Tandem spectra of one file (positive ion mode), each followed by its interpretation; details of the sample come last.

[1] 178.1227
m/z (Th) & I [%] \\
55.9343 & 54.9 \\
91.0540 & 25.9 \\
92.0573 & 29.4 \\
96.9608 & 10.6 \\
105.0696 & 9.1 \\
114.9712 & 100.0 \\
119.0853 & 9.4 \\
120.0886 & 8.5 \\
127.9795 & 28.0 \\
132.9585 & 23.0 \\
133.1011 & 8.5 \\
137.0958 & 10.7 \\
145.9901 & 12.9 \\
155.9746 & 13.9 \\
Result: Composition C11H16NO+; not identified further. This scan alone may not settle the call. Some main peaks are unassigned, so the spectrum may be mixed. Retention time: 6.4 min.

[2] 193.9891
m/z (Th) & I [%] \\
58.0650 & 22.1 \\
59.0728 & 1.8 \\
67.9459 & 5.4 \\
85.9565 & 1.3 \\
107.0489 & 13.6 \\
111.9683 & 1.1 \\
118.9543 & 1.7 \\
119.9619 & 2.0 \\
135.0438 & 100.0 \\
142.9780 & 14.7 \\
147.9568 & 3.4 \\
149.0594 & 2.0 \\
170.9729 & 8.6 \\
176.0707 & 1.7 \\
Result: Reads as calcium adduct ion (CaC4H9NO3Cl+). Retention time: 6.5 min.

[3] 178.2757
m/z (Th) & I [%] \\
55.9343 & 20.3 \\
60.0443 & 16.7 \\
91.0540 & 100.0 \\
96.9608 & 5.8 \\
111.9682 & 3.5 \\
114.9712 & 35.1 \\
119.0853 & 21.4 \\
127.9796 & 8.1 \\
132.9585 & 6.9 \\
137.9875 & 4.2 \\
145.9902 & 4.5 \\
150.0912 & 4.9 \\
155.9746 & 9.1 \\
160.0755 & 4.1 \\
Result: Not annotated. Retention time: 6.6 min.

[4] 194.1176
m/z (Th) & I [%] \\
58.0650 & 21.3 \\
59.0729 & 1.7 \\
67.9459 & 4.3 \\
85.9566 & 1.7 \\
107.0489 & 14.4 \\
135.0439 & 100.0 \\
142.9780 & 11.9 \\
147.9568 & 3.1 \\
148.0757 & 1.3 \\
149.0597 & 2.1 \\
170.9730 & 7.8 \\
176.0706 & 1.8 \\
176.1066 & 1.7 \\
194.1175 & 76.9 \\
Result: C11H16NO2+; most likely C11H16NO2 as [M]+. No structure assigned. Retention time: 6.6 min.
Chance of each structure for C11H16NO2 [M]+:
- (4-carboxyphenyl)methyl-trimethylazanium, C[N+](C)(C)Cc1ccc(C(=O)O)cc1 (0.57)
- (3-carboxyphenyl)methyl-trimethylazanium, C[N+](C)(C)Cc1cccc(C(=O)O)c1 (0.06)
- not listed (0.37)
Peak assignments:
- 194.1175 = C11H16NO2+ precursor
- 135.0439 = C8H7O2+ (C3H9N lost)
- 107.0489 = C7H7O+ (C4H9NO lost)
- 58.0650 = C3H8N+ (C8H8O2 lost)

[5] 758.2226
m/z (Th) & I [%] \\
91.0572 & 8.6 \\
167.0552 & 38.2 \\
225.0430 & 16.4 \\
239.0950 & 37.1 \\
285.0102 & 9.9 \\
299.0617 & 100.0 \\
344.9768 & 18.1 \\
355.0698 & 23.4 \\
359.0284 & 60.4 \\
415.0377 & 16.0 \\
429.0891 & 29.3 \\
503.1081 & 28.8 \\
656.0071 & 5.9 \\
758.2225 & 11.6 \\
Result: Likely siloxane background ion. Retention time: 6.6 min.

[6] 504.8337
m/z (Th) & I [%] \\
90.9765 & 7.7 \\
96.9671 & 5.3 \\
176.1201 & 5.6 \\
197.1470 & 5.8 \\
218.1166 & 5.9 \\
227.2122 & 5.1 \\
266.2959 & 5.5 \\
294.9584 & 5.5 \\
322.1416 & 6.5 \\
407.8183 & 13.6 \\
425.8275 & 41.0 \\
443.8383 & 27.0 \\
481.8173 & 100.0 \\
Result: Likely inorganic or metal-containing ion. Retention time: 6.6 min.

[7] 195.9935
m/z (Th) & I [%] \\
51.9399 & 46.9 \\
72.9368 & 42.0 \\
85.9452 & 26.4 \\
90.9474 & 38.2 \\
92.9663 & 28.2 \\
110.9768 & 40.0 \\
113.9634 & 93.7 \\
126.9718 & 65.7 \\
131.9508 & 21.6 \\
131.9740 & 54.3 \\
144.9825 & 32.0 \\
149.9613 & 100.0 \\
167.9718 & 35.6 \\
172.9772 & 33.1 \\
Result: Likely inorganic or metal-containing ion. Retention time: 6.7 min.

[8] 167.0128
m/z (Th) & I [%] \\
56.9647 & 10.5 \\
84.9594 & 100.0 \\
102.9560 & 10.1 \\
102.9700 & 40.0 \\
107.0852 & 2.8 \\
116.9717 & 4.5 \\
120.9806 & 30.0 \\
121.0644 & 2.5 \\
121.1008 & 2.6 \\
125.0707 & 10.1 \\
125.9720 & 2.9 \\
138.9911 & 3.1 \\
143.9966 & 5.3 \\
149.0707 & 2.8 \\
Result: Likely inorganic or metal-containing ion. Retention time: 6.7 min.

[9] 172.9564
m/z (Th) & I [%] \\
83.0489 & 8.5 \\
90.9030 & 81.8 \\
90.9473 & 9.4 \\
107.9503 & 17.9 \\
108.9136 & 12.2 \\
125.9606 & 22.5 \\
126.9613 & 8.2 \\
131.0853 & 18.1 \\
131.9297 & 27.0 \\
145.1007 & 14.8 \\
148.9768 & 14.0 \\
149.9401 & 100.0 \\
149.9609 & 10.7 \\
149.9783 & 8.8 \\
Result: Likely inorganic or metal-containing ion. Retention time: 6.7 min.

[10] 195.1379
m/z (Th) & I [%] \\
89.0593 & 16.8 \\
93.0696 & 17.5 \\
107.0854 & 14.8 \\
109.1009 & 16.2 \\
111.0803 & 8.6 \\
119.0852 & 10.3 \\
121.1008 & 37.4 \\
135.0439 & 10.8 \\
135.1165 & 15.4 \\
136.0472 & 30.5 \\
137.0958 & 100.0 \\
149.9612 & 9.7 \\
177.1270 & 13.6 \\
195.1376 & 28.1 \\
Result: Composition C12H19O2+; not identified further. This scan alone may not settle the call. Retention time: 6.7 min.
Chance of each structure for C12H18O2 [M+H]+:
- 3,4,4-trimethyl-5-(2-oxopropyl)cyclohex-2-en-1-one, CC(=O)CC1CC(=O)C=C(C)C1(C)C (0.10)
- 7,7-dimethyl-1-(2-oxopropyl)bicyclo[2.2.1]heptan-2-one, CC(=O)CC12CCC(CC1=O)C2(C)C (0.06)
- not listed (0.84)
Peak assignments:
- 195.1376 = C12H19O2+ precursor
- 177.1270 = C12H17O+ (H2O lost)
- 137.0958 = C9H13O+ (C3H6O lost)
- 135.1165 = C10H15+ (C2H4O2 lost)
- 121.1008 = C9H13+ (C3H6O2 lost)
- 119.0852 = C9H11+ (C3H8O2 lost)
- 111.0803 = C7H11O+ (C5H8O lost)
- 109.1009 = C8H13+ (C4H6O2 lost)
- 107.0854 = C8H11+ (C4H8O2 lost)
- 93.0696 = C7H9+ (C5H10O2 lost)

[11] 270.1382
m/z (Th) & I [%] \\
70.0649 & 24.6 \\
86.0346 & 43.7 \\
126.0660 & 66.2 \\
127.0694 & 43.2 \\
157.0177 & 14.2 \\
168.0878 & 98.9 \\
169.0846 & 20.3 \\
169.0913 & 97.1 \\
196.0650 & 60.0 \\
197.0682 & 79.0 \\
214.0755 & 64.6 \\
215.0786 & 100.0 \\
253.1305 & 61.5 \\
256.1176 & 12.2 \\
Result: Ion formula probably C11H20N5OS+. Retention time: 6.7 min.
Peak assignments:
- 214.0755 = C7H12N5OS+ (C4H8 lost)
- 196.0650 = C7H10N5S+ (C4H10O lost)
- 168.0878 = C6H10N5O+ (C5H10S lost)
- 157.0177 = C4H5N4OS+ (C7H15N lost)
- 126.0660 = C5H8N3O+ (C6H12N2S lost)
- 70.0649 = C4H8N+

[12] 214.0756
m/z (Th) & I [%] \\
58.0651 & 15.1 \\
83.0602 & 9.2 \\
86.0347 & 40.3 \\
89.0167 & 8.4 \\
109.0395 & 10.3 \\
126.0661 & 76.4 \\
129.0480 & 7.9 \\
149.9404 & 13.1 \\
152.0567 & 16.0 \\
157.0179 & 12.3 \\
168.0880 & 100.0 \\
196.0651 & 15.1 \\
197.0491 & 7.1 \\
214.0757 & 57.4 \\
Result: C7H12N5OS+; most likely C7H11N5OS as [M+H]+. No structure assigned. Retention time: 6.7 min.
Peak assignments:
- 214.0757 = C7H12N5OS+ precursor
- 197.0491 = C7H9N4OS+ (NH3 lost)
- 196.0651 = C7H10N5S+ (H2O lost)
- 168.0880 = C6H10N5O+ (CH2S lost)
- 157.0179 = C4H5N4OS+ (C3H7N lost)
- 152.0567 = C5H6N5O+ (C2H6S lost)
- 129.0480 = C5H9N2S+ (C2H3N3O lost)
- 126.0661 = C5H8N3O+ (C2H4N2S lost)
- 109.0395 = C5H5N2O+ (C2H7N3S lost)
- 89.0167 = C2H5N2S+ (C5H7N3O lost)
- 83.0602 = C4H7N2+ (C3H5N3OS lost)
- 58.0651 = C3H8N+ (C4H4N4OS lost)

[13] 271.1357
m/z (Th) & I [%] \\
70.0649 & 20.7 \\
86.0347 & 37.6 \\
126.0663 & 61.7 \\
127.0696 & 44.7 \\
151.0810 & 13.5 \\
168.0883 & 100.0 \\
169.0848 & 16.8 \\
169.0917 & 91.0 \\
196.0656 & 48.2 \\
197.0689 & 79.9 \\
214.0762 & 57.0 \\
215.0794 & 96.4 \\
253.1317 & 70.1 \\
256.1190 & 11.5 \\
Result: Small ions: 70.0649 C4H8N+. Retention time: 6.8 min.

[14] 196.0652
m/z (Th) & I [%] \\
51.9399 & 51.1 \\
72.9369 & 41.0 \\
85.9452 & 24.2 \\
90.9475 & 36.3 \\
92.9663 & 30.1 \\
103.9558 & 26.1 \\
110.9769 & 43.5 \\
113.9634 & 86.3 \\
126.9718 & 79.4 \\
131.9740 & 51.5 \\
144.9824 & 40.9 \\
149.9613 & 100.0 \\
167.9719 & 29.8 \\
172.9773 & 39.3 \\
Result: Ion formula probably C7H10N5S+. Another ion of the same compound would help confirm this. Some main peaks are unassigned, so the spectrum may be mixed. Retention time: 6.8 min.

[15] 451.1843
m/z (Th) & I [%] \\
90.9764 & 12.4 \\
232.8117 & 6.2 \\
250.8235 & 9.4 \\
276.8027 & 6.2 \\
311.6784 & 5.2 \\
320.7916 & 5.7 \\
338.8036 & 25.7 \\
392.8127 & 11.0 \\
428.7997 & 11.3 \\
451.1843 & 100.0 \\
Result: Ion formula probably C23H28N2NaO6+. Another ion of the same compound would help confirm this. Retention time: 6.8 min.

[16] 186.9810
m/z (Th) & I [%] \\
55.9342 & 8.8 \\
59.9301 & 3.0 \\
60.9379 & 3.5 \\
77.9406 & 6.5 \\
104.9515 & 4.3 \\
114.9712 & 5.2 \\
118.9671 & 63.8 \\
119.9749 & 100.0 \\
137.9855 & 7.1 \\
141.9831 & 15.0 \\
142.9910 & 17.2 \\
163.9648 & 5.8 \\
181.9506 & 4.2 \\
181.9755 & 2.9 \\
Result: Likely inorganic or metal-containing ion. Retention time: 6.9 min.

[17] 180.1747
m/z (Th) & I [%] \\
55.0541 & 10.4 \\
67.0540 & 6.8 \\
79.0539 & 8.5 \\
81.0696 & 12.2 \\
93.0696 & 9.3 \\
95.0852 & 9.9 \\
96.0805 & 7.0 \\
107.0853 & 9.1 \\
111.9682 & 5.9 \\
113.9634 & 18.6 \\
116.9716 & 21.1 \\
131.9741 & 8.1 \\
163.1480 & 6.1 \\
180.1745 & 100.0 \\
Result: Composition C12H22N+; not identified further. Possibly formed in the source. Retention time: 6.9 min.
Peak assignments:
- 180.1745 = C12H22N+ precursor
- 163.1480 = C12H19+ (NH3 lost)
- 107.0853 = C8H11+ (C4H11N lost)
- 96.0805 = C6H10N+ (C6H12 lost)
- 95.0852 = C7H11+ (C5H11N lost)
- 93.0696 = C7H9+ (C5H13N lost)
- 81.0696 = C6H9+ (C6H13N lost)
- 79.0539 = C6H7+ (C6H15N lost)
- 67.0540 = C5H7+ (C7H15N lost)
- 55.0541 = C4H7+ (C8H15N lost)

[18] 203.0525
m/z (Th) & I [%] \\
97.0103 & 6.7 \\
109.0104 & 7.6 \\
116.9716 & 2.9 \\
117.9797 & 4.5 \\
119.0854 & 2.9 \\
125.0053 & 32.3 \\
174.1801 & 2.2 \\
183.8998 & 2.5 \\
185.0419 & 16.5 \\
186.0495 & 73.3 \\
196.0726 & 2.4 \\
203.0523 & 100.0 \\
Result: [M+H]+ of C12H10OS; best candidate, uncertain: Diphenylsulfoxide, [O-][S+](c1ccccc1)c1ccccc1. Likely class: Benzene and substituted derivatives. Retention time: 7.0 min.
Chance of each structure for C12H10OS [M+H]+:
- Diphenylsulfoxide, [O-][S+](c1ccccc1)c1ccccc1 (0.65)
- not listed (0.35)
Peak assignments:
- 203.0523 = C12H11OS+ precursor
- 186.0495 = C12H10S+•
- 185.0419 = C12H9S+ (H2O lost)
- 125.0053 = C6H5OS+ (C6H6 lost)
- 109.0104 = C6H5S+ (C6H6O lost)
- 97.0103 = C5H5S+ (C7H6O lost)

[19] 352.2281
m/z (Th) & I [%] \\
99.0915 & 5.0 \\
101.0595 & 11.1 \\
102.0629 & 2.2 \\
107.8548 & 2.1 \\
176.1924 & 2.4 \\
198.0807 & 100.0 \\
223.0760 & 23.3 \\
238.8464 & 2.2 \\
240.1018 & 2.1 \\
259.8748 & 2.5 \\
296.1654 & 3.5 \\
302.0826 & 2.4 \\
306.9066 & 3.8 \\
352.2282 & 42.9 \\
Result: Small ions: 101.0595 C5H9O2+, 99.0915 C5H11N2+. Retention time: 7.0 min.

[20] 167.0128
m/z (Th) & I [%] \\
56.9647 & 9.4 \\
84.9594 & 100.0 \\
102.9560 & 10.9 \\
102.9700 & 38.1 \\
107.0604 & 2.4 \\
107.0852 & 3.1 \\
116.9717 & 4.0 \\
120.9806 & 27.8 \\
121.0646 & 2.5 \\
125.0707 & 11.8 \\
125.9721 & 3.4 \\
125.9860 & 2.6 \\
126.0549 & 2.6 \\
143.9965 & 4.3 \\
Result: Likely inorganic or metal-containing ion. Retention time: 7.1 min.

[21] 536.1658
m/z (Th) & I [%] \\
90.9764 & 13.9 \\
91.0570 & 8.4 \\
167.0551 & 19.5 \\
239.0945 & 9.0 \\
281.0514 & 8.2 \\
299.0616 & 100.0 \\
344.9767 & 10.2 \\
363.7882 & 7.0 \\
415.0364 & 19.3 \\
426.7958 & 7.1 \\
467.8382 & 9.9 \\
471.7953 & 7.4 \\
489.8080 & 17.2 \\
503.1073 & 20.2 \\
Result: Likely siloxane background ion. Retention time: 7.1 min.

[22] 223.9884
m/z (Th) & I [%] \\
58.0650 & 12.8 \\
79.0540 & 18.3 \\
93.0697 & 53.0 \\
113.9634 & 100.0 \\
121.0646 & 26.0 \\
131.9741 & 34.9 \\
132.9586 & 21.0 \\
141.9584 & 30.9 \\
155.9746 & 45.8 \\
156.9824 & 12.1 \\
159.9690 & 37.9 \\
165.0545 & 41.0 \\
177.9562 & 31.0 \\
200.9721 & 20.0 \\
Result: Likely inorganic or metal-containing ion. Retention time: 7.1 min.

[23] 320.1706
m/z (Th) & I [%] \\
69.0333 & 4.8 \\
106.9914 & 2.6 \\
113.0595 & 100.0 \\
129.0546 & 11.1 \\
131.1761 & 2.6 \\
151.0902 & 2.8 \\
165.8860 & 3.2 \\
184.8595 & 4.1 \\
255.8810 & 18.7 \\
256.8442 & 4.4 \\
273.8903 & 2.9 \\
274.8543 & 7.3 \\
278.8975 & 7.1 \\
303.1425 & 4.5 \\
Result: Tentative formulas, best first: C14H26NO7+, score 0.75. If C14H26NO7+: assigned ions: 303.1425 C14H23O7+, 129.0546 C6H9O3+, 113.0595 C6H9O2+, 69.0333 C4H5O+. Retention time: 7.1 min.

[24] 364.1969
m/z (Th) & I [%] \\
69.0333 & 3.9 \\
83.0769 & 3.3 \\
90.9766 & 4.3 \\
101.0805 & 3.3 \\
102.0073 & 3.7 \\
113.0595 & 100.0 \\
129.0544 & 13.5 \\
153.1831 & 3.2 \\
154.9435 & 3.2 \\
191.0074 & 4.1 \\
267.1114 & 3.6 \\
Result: Ion formula probably C16H30NO8+. Retention time: 7.2 min.
Chance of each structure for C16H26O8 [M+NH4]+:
- C=C(C)C(=O)OCCOCCOCCOC(=O)CCCCC(=O)O (0.16)
- C=C(C)C(=O)OCCOCCOCCOCCOOC(=O)C(=C)C (0.07)
- C=C(C)C(=O)OCCOCCOCCOCCOC(=O)CC(C)=O (0.03)
- C=C(C)OCOCCOC(=O)CCOCOCCOC(=O)C(=C)C (0.03)
- not listed (0.71)
Peak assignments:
- 129.0544 = C6H9O3+
- 113.0595 = C6H9O2+

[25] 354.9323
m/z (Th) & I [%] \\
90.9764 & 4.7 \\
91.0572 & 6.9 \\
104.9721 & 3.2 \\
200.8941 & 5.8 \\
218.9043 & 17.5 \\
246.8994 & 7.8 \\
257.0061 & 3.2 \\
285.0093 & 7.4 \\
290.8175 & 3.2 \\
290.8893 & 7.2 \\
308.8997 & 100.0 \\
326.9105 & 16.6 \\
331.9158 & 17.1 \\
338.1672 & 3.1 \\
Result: Likely inorganic or metal-containing ion. Retention time: 7.2 min.

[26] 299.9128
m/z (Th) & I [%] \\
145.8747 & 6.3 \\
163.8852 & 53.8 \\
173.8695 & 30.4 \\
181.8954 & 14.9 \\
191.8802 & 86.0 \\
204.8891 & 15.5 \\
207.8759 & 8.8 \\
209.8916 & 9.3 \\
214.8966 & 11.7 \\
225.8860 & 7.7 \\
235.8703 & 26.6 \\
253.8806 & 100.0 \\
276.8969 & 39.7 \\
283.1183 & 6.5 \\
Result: Likely inorganic or metal-containing ion. Retention time: 7.2 min.

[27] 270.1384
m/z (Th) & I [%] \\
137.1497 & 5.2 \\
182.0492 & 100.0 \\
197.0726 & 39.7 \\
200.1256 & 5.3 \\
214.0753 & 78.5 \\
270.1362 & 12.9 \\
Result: Neutral losses: C4H8 to 214.0753. Retention time: 7.2 min.

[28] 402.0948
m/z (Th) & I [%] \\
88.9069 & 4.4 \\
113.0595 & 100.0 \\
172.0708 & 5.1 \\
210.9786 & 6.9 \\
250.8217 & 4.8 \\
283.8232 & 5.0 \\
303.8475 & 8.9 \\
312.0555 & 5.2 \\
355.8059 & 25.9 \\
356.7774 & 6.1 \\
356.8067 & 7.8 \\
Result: Tentative formulas, best first: C16H21NO9P+, score 0.16. Small ions: 113.0595 C6H9O2+. Retention time: 7.3 min.

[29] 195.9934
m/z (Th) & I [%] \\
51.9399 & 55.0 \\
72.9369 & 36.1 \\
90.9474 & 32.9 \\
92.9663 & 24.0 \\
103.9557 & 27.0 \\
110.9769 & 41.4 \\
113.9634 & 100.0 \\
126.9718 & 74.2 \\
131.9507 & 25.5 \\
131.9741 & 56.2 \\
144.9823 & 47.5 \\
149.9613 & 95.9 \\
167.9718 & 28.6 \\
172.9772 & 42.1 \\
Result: Likely inorganic or metal-containing ion. Retention time: 7.3 min.

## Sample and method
Mass spectrometer: Orbitrap Fusion Lumos
Study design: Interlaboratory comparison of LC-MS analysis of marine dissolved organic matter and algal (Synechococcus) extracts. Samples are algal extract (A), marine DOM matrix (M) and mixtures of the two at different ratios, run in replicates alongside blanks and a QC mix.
Sample metadata: run type: blank; method: positive mode, MS2, Orbitrap Fusion Lumos
Title: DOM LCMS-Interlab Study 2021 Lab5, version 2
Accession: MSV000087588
